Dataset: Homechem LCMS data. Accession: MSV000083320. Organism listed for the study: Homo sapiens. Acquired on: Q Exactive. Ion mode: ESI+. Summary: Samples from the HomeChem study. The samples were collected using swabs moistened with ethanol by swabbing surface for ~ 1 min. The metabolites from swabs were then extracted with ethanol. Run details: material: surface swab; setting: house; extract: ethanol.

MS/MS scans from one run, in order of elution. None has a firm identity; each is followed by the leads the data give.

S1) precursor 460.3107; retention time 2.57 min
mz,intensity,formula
87.0440,9,C4H7O2+
89.0596,100,C4H9O2+
103.0389,13,C4H7O3+
131.0700,4,C6H11O3+
133.0857,70,C6H13O3+
177.1118,24,C8H17O4+
221.1384,5,C10H21O5+
371.2278,5,C16H35O9+
415.2531,40,C18H39O10+
460.3127,16,C20H46NO10+ precursor
Interpretation: [M+NH4]+ of C20H42O10; best candidate, uncertain: PEG-10EO, CCOCCOCCOCCOCCOCCOCCOCCOCCOCCO. Likely class: Organooxygen compounds. Confidence 0.54.
Candidates for C20H42O10 [M+NH4]+, with the chance of each: PEG-10EO, CCOCCOCCOCCOCCOCCOCCOCCOCCOCCO (54%); none of these (46%)

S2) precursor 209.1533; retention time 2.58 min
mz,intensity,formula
93.0697,28,C7H9+
95.0854,21,C7H11+
99.0439,46,C5H7O2+
107.0854,32,C8H11+
109.0647,22,C7H9O+
121.0646,19,C8H9O+
121.1010,24,C9H13+
123.0802,99,C8H11O+
131.0854,18,C10H11+
133.1009,52,C10H13+
149.0595,29,
149.0960,22,C10H13O+
149.1323,24,C11H17+
151.1116,100,C10H15O+
173.1322,25,C13H17+
177.0543,59,
191.1427,30,C13H19O+
209.1533,67,C13H21O2+ precursor
Interpretation: Ion C13H21O2+, likely [M+H]+ of C13H20O2; structure open. Confidence 0.77.

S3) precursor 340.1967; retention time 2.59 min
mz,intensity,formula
87.0440,36,C4H7O2+
89.0596,35,C4H9O2+
96.0809,36,
103.0389,91,C4H7O3+
109.0643,11,C7H9O+
114.0913,100,
121.1010,15,C9H13+
125.0590,9,C7H9O2+
133.0854,25,C6H13O3+
149.0955,9,C10H13O+
167.1063,14,C10H15O2+
185.1169,10,C10H17O3+
209.1649,9,
227.1753,13,
228.1592,41,C12H22NO3+
305.1591,28,C14H25O7+
322.1642,19,
322.2000,17,
Interpretation: The ion is C14H30NO8+. This scan alone may not settle the call. Confidence 0.95.

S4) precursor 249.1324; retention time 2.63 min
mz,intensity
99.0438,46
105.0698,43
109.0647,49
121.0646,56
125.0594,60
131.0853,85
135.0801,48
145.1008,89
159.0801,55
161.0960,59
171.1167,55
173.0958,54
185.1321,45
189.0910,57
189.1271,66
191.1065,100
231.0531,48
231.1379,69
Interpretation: Best ion formula, uncertain: C11H21O6+. This scan alone may not settle the call.

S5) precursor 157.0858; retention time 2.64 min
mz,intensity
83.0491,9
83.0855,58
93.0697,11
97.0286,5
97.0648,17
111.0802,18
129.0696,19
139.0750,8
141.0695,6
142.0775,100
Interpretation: Ion C8H13O3+, likely [M+H]+ of C8H12O3; structure open.

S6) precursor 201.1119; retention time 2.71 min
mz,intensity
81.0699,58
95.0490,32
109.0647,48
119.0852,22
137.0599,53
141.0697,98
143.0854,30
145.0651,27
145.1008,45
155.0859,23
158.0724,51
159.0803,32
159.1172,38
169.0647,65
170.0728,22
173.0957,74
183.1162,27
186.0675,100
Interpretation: The ion is C10H17O4+. This scan alone may not settle the call.

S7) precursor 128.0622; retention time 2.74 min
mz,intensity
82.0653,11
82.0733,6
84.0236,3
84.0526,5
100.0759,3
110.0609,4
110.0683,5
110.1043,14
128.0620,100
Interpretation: Not annotated.

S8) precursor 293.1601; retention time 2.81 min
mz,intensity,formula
93.0698,53,C7H9+
95.0855,49,C7H11+
99.0440,63,C5H7O2+
105.0699,37,C8H9+
107.0855,54,C8H11+
109.0647,63,C7H9O+
109.1010,66,C8H13+
119.0854,45,C9H11+
123.0803,100,C8H11O+
127.1116,72,C8H15O+
135.0802,42,
149.0960,71,C10H13O+
151.0752,38,C9H11O2+
155.1066,47,C9H15O2+
165.0910,87,C10H13O2+
173.1172,46,C9H17O3+
189.1272,61,
275.1640,50,
Interpretation: Tentatively the lipid MG 10:1;O3 (C13H24O7, [M+H]+). This scan alone may not settle the call. Confidence 0.67.
